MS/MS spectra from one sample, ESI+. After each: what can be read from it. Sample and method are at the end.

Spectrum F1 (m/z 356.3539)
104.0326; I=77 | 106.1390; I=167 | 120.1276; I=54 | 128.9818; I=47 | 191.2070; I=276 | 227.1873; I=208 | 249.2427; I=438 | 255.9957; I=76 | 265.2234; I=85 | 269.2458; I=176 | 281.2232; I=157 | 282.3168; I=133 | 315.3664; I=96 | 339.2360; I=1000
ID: Tentative composition C22H46NO2+. tR 879 s.

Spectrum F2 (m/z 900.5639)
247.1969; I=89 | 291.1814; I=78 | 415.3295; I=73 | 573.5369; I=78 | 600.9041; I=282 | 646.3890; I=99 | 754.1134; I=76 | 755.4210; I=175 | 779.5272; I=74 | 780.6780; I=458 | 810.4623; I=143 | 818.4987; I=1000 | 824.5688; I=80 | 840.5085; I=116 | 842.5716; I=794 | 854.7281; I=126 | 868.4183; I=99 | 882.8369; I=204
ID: Tentative composition C47H83NO13P+. A better scan would help confirm this. Confidence 0.73. tR 880 s.
Peaks: 291.1814 C14H27O6+; 779.5272 C44H76O9P+; 818.4987 C45H73NO10P+; 840.5085 C44H75NO12P+; 842.5716 C46H83O11P+•

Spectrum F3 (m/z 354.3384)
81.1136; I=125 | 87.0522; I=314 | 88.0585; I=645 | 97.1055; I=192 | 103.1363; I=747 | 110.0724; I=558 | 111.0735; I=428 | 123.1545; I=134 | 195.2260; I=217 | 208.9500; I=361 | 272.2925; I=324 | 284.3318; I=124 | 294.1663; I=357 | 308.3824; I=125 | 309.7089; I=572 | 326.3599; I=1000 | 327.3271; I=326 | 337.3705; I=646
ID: Tentative composition C22H44NO2+. Some main peaks are unassigned, so the spectrum may be mixed. tR 883 s.

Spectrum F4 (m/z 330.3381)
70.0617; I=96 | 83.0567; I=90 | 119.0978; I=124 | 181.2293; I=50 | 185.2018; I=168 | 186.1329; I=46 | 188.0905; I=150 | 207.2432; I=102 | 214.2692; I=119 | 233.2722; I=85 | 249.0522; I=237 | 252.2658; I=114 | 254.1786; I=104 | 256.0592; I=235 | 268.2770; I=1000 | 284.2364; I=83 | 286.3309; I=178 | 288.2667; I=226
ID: Ion C20H44NO2+, likely [M+NH4]+ of C20H40O2; structure open. Some main peaks are unassigned, so the spectrum may be mixed. tR 884 s.

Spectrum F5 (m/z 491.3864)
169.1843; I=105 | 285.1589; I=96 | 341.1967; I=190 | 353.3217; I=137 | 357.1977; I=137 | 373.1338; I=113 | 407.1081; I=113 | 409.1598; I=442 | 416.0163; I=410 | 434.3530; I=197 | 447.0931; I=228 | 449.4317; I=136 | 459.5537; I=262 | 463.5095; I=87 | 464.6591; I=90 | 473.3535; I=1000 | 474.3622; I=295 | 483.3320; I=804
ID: Tentative composition C29H51N2O4+. Some main peaks are unassigned, so the spectrum may be mixed. tR 885 s.

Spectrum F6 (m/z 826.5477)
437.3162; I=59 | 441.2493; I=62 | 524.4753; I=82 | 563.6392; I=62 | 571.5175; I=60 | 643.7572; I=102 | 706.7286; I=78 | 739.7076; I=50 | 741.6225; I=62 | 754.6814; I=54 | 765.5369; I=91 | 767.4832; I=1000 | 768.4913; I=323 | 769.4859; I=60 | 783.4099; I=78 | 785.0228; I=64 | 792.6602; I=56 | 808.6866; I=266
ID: Tentative composition C41H81NO13P+. This ion alone may not settle the call. Some main peaks are unassigned, so the spectrum may be mixed. tR 886 s.

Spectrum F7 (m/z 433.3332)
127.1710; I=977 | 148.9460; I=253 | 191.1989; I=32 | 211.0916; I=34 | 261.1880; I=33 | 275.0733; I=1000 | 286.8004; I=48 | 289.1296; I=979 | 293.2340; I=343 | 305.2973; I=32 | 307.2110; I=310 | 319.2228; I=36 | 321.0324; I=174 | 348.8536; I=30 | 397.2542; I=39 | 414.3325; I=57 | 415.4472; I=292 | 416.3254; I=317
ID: The ion is C27H45O4+. A better scan would help confirm this. Some main peaks are unassigned, so the spectrum may be mixed. tR 890 s.

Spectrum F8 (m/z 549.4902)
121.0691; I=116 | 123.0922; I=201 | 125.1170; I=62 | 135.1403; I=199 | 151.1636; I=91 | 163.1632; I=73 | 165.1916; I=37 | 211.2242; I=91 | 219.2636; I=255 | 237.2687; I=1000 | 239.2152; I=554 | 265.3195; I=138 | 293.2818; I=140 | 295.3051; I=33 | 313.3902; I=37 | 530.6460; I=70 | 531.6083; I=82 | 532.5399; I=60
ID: The ion is C35H65O4+. A better scan would help confirm this. Some main peaks are unassigned, so the spectrum may be mixed. tR 892 s.

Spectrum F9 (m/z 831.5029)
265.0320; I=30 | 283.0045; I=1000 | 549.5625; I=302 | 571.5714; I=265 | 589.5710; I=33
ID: Tentative composition C41H77NaO13P+. A better scan would help confirm this. tR 893 s.

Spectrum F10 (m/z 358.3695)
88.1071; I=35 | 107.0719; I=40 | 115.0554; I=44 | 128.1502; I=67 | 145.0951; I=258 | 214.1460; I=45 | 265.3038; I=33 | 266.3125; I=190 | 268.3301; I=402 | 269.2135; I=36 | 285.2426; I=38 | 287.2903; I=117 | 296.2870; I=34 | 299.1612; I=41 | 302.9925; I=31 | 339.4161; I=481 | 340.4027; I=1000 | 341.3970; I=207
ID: Tentative composition C22H48NO2+. Some main peaks are unassigned, so the spectrum may be mixed. tR 897 s.

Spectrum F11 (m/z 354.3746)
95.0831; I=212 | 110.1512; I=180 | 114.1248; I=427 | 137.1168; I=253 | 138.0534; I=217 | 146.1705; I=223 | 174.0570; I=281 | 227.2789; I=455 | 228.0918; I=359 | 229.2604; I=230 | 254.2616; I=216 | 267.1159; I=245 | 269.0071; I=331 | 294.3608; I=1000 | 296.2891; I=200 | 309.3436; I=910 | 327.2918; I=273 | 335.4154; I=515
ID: Tentative composition C23H48NO+. A better scan would help confirm this. Some main peaks are unassigned, so the spectrum may be mixed. tR 899 s.

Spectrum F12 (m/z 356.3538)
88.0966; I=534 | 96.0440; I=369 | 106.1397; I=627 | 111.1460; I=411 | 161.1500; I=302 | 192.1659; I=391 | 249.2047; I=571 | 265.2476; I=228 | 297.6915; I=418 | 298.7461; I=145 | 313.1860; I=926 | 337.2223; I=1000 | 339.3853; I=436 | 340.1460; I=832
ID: Tentative composition C22H46NO2+. Some main peaks are unassigned, so the spectrum may be mixed. tR 900 s.

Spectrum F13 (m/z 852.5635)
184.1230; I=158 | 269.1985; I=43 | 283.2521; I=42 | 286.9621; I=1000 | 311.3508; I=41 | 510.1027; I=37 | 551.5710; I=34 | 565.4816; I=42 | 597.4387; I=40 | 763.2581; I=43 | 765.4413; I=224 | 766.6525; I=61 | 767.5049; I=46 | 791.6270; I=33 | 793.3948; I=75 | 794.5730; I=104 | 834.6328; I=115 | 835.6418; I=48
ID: Tentative composition C43H83NO13P+. This ion alone may not settle the call. tR 901 s.

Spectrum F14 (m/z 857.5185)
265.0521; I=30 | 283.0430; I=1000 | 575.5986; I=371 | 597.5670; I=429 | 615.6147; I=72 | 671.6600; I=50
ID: Tentatively the lipid PI 34:2 (C43H79O13P, [M+Na]+). A better scan would help confirm this. Confidence 0.67. tR 904 s.

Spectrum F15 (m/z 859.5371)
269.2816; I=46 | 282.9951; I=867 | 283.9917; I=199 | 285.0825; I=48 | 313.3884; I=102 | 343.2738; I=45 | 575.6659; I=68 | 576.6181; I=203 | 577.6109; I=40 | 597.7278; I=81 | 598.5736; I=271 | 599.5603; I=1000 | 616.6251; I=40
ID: Tentative composition C45H80O13P+. A better scan would help confirm this. tR 908 s.

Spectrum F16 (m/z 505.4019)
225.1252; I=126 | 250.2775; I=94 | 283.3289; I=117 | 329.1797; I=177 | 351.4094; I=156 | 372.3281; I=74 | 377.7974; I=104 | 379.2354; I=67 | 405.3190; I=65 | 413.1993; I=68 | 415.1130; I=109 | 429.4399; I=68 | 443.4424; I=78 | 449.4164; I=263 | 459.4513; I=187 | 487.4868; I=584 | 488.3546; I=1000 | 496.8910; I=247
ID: Tentative composition C30H53N2O4+. A better scan would help confirm this. Some main peaks are unassigned, so the spectrum may be mixed. tR 911 s.

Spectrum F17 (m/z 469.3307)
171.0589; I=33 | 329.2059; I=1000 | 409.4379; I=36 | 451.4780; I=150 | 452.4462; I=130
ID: Tentative composition C28H46NaO4+. A better scan would help confirm this. tR 913 s.

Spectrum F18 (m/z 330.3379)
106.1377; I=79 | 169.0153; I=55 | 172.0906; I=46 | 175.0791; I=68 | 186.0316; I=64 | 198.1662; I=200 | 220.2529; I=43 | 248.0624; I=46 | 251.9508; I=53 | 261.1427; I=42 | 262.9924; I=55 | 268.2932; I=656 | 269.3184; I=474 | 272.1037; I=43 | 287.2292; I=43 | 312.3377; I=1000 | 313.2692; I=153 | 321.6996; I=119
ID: Tentative composition C20H44NO2+. Some main peaks are unassigned, so the spectrum may be mixed. tR 915 s.

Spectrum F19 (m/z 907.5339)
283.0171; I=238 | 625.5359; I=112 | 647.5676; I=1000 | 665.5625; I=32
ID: Tentative composition C47H81NaO13P+. Confidence 0.72. tR 916 s.

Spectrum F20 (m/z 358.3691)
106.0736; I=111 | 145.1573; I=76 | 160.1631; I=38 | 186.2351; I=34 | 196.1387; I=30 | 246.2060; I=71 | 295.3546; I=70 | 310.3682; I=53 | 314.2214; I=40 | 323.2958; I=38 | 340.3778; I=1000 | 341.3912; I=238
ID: Tentative composition C22H48NO2+. Some main peaks are unassigned, so the spectrum may be mixed. tR 917 s.

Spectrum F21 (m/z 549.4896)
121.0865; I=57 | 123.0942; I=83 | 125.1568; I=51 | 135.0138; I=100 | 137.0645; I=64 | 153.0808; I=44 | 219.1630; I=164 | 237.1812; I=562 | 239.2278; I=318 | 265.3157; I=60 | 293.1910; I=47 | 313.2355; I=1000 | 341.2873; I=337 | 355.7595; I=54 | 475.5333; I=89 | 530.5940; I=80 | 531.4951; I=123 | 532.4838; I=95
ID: The ion is C35H65O4+. A better scan would help confirm this. Some main peaks are unassigned, so the spectrum may be mixed. tR 919 s.

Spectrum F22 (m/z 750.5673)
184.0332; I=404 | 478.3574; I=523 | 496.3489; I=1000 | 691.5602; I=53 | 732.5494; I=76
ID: Tentative composition C40H81NO9P+. A better scan would help confirm this. tR 921 s.

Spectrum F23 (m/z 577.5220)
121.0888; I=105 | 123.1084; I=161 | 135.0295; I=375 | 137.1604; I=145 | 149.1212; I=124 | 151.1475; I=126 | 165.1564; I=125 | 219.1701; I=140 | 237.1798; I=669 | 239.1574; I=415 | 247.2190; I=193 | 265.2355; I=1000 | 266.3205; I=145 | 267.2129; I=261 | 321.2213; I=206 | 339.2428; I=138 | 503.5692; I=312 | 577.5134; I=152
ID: The ion is C37H69O4+. A better scan would help confirm this. Some main peaks are unassigned, so the spectrum may be mixed. tR 931 s.

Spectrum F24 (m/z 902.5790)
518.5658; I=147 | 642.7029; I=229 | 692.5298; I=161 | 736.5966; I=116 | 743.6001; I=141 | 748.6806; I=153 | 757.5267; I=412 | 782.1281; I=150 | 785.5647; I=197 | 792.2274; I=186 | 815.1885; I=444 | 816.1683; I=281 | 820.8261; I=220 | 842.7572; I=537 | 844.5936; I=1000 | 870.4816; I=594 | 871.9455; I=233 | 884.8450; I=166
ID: Tentative composition C47H85NO13P+. Some main peaks are unassigned, so the spectrum may be mixed. tR 933 s.

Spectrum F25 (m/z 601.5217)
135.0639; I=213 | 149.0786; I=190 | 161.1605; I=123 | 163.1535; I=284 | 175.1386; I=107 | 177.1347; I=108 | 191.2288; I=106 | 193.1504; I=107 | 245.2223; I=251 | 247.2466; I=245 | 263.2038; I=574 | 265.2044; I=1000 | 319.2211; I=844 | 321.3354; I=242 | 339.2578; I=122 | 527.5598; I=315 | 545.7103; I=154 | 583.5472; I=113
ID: Tentative composition C39H69O4+. Some main peaks are unassigned, so the spectrum may be mixed. tR 934 s.

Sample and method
Source: Homo sapiens
MS platform: LTQ Orbitrap Velos
Preparation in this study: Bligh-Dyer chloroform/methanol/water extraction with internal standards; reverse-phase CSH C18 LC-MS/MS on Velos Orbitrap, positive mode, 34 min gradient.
Time: 48 h
Treatment: viral protein NSP13 plasmid
Material: cells
Strain: HEK293T
Dataset: A global lipid map reveals host dependency factors conserved across SARS-CoV-2 variants
Tags: SARS-CoV-2, coronavirus, COVID-19, lipidomics, triacylglycerol, lipid droplets
